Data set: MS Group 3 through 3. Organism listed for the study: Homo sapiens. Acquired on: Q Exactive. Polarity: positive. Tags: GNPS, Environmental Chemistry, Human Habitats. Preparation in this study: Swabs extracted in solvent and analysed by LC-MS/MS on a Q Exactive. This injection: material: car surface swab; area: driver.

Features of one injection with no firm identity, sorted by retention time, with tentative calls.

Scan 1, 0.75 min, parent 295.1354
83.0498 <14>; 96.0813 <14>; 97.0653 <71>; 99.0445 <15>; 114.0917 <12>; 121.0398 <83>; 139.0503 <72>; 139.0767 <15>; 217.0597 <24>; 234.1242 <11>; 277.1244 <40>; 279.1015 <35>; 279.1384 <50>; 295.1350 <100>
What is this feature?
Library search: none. No formula scored well. Neutral losses: H2O to 277.1244. Low-mass fragments fit 99.0445 C5H7O2+, 97.0653 C6H9O+, 83.0498 C5H7O+.

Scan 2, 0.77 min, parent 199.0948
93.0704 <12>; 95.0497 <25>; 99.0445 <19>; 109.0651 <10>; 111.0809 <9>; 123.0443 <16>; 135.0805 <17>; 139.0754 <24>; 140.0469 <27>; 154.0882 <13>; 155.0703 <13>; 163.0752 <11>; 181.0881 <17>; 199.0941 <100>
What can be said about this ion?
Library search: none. No formula scored well. Low-mass fragments fit 123.0443 C7H7O2+, 109.0651 C7H9O+.

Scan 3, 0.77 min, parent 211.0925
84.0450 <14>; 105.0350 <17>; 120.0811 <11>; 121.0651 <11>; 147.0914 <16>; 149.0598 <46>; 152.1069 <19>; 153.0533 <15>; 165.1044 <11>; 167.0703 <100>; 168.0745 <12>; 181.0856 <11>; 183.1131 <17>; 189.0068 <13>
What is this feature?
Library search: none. No formula scored well. Low-mass fragments fit 84.0450 C4H6NO+.

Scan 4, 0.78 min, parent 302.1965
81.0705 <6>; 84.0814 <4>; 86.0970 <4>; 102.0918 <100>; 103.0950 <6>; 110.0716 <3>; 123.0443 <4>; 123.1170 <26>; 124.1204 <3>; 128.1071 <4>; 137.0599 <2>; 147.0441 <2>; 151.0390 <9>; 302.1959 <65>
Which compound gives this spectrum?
[M+H]+ of C15H27NO5, probably CC1(C)CC(OC(=O)CCC(=O)O)CC(C)(C)N1CCO.
Peak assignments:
- m/z 81.0705 C6H9+
- m/z 102.0918 C5H12NO+
- m/z 123.1170 C9H15+
- m/z 151.0390 C8H7O3+
- m/z 302.1959 C15H28NO5+ (precursor)
Ranked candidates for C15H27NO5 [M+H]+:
- CC1(C)CC(OC(=O)CCC(=O)O)CC(C)(C)N1CCO 0.71
- not listed 0.29

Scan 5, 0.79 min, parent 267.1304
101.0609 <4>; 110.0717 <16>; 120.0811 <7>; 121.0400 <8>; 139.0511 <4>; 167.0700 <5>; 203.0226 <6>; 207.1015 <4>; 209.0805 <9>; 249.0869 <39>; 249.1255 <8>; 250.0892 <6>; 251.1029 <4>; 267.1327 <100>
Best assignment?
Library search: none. No formula scored well.

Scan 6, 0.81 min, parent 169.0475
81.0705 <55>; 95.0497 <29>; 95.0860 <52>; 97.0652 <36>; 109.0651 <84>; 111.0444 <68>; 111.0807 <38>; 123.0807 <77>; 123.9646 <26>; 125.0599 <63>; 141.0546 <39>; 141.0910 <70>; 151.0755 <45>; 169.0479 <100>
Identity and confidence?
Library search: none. No formula scored well. Low-mass fragments fit 97.0652 C6H9O+.

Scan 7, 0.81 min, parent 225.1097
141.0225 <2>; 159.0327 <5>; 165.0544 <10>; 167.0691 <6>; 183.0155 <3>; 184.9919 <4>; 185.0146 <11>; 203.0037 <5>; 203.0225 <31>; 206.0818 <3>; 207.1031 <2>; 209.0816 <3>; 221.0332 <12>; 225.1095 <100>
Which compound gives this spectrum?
Best ion formula, uncertain: C10H18NaO4+. This scan alone may not settle the call.

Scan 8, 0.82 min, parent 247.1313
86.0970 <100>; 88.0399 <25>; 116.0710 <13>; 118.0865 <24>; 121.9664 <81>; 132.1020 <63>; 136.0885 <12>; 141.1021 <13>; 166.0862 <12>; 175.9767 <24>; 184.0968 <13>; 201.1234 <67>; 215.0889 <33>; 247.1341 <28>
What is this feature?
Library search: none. No formula scored well. Low-mass fragments fit 88.0399 C3H6NO2+, 86.0970 C5H12N+.

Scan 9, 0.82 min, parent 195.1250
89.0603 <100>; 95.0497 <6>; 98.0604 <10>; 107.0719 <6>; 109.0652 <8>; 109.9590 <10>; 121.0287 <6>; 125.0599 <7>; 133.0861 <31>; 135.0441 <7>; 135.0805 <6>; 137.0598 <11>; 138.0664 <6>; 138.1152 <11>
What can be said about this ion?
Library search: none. No formula scored well. Low-mass fragments fit 138.0664 C6H8N3O+, 98.0604 C5H8NO+, 89.0603 C4H9O2+.

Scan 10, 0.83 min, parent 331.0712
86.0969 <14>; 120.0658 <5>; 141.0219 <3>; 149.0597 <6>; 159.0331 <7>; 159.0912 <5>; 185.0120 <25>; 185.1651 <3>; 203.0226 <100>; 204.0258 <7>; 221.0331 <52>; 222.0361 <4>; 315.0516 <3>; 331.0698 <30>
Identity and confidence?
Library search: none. Candidate ion formulas, none certain: C11H15N4O6S+ (score 0.26, explains 82%). Low-mass fragments fit 86.0969 C5H12N+.

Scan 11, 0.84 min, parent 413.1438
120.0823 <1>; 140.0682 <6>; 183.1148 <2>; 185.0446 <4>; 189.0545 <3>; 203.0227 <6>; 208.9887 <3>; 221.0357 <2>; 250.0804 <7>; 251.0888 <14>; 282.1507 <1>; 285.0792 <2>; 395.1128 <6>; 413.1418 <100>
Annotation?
Composition C17H26NaO10+; not identified further. This scan alone may not settle the call.

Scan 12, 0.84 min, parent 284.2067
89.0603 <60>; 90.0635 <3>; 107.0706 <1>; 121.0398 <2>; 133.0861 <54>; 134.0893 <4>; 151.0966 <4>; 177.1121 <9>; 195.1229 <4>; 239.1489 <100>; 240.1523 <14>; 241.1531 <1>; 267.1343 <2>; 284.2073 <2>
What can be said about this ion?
Tentatively 3,6,9,12,15-Pentaoxaheptadecan-1-ol, CCOCCOCCOCCOCCOCCO (C12H26O6, [M+NH4]+).
Peak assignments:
- m/z 89.0603 C4H9O2+
- m/z 133.0861 C6H13O3+
- m/z 151.0966 C6H15O4+
- m/z 195.1229 C8H19O5+ loss of C4H11NO
- m/z 239.1489 C10H23O6+ loss of C2H7N
- m/z 284.2073 C12H30NO6+ (precursor)
Ranked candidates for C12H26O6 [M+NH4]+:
- 3,6,9,12,15-Pentaoxaheptadecan-1-ol, CCOCCOCCOCCOCCOCCO 0.55
- not listed 0.45

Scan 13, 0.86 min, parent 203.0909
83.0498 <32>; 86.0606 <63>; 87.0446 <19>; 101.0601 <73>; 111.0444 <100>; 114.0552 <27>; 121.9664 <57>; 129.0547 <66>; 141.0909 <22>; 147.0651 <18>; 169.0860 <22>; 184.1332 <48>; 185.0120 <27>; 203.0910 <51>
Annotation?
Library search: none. No formula scored well. Low-mass fragments fit 111.0444 C6H7O2+, 101.0601 C5H9O2+, 87.0446 C4H7O2+, 86.0606 C4H8NO+, 83.0498 C5H7O+.

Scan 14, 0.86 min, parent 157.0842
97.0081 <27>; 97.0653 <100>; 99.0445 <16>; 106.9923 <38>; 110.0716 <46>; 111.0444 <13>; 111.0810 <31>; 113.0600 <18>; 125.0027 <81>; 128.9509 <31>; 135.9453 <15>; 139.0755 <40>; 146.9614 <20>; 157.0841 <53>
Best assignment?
Best ion formula, uncertain: C6H14NaO3+. The call may need more than this one scan.

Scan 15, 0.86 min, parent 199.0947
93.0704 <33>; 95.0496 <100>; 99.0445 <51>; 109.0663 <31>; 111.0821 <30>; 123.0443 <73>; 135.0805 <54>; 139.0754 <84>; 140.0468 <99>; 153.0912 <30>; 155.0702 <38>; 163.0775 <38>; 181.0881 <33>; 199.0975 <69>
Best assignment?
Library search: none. No formula scored well. Low-mass fragments fit 123.0443 C7H7O2+.

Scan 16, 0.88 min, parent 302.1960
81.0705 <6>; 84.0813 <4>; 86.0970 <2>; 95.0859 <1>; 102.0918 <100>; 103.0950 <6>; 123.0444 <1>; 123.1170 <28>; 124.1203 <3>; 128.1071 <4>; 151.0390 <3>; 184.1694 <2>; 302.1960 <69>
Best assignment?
Tentatively CC1(C)CC(OC(=O)CCC(=O)O)CC(C)(C)N1CCO (C15H27NO5, [M+H]+).
Peak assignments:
- m/z 81.0705 C6H9+
- m/z 102.0918 C5H12NO+
- m/z 123.1170 C9H15+
- m/z 302.1960 C15H28NO5+ (precursor)
Ranked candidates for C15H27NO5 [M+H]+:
- CC1(C)CC(OC(=O)CCC(=O)O)CC(C)(C)N1CCO 0.66
- CC1(C)CC(O)CC(C)(C)N1CCOC(=O)CCC(=O)O 0.05
- CCON1C(C)(C)CC(OC(=O)CCC(=O)O)CC1(C)C 0.04
- CC(O)N1C(C)(C)CC(OC(=O)CCC(=O)O)CC1(C)C 0.03
- not listed 0.22

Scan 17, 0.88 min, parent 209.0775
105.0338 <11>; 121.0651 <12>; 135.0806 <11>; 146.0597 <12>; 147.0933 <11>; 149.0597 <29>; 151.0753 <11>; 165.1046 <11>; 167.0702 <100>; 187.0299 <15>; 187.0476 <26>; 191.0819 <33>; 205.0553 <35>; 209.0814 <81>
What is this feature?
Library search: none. No formula scored well.

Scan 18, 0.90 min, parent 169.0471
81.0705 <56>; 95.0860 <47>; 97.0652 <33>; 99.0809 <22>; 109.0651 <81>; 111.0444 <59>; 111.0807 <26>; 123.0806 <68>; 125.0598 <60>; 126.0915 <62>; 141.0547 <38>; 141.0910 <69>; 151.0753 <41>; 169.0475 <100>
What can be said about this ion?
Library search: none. No formula scored well. Low-mass fragments fit 97.0652 C6H9O+.

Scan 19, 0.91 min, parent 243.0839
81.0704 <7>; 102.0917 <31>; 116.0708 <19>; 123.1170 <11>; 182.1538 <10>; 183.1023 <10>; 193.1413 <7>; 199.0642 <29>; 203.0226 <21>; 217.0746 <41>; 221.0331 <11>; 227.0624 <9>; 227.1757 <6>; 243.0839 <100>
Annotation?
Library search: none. No formula scored well. Low-mass fragments fit 81.0704 C6H9+.

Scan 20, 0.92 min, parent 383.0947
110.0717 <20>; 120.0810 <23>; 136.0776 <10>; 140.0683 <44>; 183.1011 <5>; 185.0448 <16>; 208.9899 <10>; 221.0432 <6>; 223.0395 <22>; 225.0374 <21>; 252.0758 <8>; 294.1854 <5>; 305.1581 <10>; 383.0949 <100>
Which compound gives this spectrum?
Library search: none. No formula scored well. Neutral losses: C6H10O5 to 221.0432. Low-mass fragments fit 120.0810 C8H10N+.

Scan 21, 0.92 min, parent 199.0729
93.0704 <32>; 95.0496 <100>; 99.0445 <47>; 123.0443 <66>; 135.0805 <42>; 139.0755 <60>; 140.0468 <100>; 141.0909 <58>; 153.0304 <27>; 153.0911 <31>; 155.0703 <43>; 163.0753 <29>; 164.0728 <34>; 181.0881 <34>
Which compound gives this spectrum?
Best ion formula, uncertain: C11H12NaO2+. Another ion of the same compound would help confirm this.
Peak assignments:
- m/z 93.0704 C7H9+
- m/z 95.0496 C6H7O+
- m/z 99.0445 C5H7O2+
- m/z 123.0443 C7H7O2+ loss of C4H5Na
- m/z 135.0805 C9H11O+ loss of C2HNaO
- m/z 139.0755 C8H11O2+ loss of C3HNa
- m/z 163.0753 C10H11O2+ loss of CHNa

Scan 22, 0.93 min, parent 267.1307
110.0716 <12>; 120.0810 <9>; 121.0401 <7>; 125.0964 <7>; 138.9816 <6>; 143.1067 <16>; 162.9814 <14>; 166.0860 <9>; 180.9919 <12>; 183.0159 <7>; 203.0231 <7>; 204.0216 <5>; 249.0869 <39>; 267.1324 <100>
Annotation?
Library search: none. No formula scored well.

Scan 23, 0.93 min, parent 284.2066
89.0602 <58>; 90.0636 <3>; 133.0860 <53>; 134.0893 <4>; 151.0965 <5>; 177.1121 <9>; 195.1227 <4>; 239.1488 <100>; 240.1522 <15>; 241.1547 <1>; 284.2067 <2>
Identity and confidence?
Tentatively 3,6,9,12,15-Pentaoxaheptadecan-1-ol, CCOCCOCCOCCOCCOCCO (C12H26O6, [M+NH4]+). Class: Organooxygen compounds.
Peak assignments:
- m/z 89.0602 C4H9O2+
- m/z 133.0860 C6H13O3+
- m/z 151.0965 C6H15O4+
- m/z 239.1488 C10H23O6+ loss of C2H7N
- m/z 284.2067 C12H30NO6+ (precursor)
Ranked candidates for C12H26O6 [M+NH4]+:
- 3,6,9,12,15-Pentaoxaheptadecan-1-ol, CCOCCOCCOCCOCCOCCO 0.55
- not listed 0.45

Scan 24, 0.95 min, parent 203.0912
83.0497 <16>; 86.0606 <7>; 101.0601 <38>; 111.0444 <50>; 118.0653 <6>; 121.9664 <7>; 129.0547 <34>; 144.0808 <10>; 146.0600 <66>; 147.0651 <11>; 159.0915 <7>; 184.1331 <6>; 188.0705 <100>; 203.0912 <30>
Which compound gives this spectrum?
Best ion formula, uncertain: C9H15O5+.

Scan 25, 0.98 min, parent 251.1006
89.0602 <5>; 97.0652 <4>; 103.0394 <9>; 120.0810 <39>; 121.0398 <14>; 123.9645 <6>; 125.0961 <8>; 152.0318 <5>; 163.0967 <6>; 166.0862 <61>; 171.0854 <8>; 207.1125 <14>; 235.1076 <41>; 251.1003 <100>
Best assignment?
Ion C10H16N2NaO4+, likely [M+Na]+ of C10H16N2O4; structure open. This scan alone may not settle the call.
Peak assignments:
- m/z 89.0602 C4H9O2+
- m/z 97.0652 C6H9O+
- m/z 103.0394 C4H7O3+
- m/z 120.0810 C8H10N+
- m/z 121.0398 C6H5N2O+
- m/z 152.0318 C5H7NNaO3+ loss of C5H9NO
- m/z 163.0967 C7H15O4+ loss of C3HN2Na
- m/z 166.0862 C9H12NO2+ loss of CH4NNaO2
- m/z 251.1003 C10H16N2NaO4+ (precursor)
Ranked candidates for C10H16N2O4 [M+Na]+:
- Pyroglutamylvaline, CC(C)C(NC(=O)C1CCC(=O)N1)C(=O)O 0.23
- not listed 0.77

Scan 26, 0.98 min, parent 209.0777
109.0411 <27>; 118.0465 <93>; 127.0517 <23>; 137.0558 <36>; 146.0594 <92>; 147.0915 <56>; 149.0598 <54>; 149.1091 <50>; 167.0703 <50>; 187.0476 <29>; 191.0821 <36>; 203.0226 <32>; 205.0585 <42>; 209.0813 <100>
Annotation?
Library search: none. No formula scored well.

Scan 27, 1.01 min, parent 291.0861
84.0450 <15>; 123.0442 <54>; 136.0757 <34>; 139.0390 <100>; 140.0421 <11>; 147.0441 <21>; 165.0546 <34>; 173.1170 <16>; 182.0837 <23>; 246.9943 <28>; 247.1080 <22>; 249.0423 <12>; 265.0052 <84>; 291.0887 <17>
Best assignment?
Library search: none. No formula scored well. Low-mass fragments fit 84.0450 C4H6NO+.

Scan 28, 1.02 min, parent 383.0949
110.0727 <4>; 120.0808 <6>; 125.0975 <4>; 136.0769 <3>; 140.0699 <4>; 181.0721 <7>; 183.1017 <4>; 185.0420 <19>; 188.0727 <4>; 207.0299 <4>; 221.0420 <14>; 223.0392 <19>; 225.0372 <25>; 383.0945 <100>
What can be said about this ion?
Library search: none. No formula scored well. Neutral losses: C6H10O5 to 221.0420. Low-mass fragments fit 120.0808 C8H10N+.

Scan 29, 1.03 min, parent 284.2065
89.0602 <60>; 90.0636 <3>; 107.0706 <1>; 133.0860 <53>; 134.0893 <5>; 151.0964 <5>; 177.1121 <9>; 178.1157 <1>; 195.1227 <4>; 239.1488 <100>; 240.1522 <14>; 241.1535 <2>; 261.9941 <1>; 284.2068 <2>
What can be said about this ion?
Tentatively 3,6,9,12,15-Pentaoxaheptadecan-1-ol, CCOCCOCCOCCOCCOCCO (C12H26O6, [M+NH4]+).
Peak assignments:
- m/z 89.0602 C4H9O2+
- m/z 133.0860 C6H13O3+
- m/z 151.0964 C6H15O4+
- m/z 195.1227 C8H19O5+ loss of C4H11NO
- m/z 239.1488 C10H23O6+ loss of C2H7N
- m/z 284.2068 C12H30NO6+ (precursor)
Ranked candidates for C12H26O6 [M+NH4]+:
- 3,6,9,12,15-Pentaoxaheptadecan-1-ol, CCOCCOCCOCCOCCOCCO 0.55
- not listed 0.45
